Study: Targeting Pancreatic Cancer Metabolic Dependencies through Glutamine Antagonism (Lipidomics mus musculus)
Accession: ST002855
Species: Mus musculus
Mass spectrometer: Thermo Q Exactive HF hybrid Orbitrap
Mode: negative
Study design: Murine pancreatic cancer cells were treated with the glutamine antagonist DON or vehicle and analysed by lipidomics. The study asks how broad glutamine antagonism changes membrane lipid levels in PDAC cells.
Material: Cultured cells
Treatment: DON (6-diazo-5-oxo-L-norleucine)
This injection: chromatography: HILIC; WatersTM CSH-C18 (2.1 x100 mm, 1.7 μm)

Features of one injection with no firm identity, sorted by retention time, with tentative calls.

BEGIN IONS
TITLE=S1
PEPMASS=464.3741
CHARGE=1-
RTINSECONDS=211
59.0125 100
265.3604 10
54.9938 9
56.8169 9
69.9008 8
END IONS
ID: Tentative composition C28H50NO4-.

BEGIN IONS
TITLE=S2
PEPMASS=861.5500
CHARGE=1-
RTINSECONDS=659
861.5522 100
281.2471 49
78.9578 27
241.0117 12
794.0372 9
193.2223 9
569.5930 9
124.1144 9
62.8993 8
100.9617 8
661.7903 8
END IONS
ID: Tentative composition C45H82O13P-. The call may need more than this one scan.

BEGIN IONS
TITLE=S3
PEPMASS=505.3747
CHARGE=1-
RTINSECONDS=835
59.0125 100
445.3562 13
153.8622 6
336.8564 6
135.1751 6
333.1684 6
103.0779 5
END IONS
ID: Tentative composition C27H53O8-.

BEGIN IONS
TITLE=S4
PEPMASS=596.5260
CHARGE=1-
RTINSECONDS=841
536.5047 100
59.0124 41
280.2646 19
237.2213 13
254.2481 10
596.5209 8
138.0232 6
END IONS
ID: Composition C36H70NO5-; not identified further.

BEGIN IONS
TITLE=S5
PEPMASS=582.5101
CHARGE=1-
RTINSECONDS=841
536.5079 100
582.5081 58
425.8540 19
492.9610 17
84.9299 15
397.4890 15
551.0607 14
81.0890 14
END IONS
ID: Mass differences fit CH2O2 to 536.5079. Candidate ion formulas, none certain: C35H68NO5- (score 0.68, explains 30%).

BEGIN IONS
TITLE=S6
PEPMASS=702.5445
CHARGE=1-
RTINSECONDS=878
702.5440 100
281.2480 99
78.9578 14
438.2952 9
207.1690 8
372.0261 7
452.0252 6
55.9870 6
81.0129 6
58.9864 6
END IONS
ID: Tentative composition C39H77NO7P-.

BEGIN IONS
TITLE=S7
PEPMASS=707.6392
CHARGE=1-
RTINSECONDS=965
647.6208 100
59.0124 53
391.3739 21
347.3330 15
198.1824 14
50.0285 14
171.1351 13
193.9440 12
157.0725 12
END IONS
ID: Tentative composition C44H84NO5-. The selected precursor is its M+1 isotope peak.
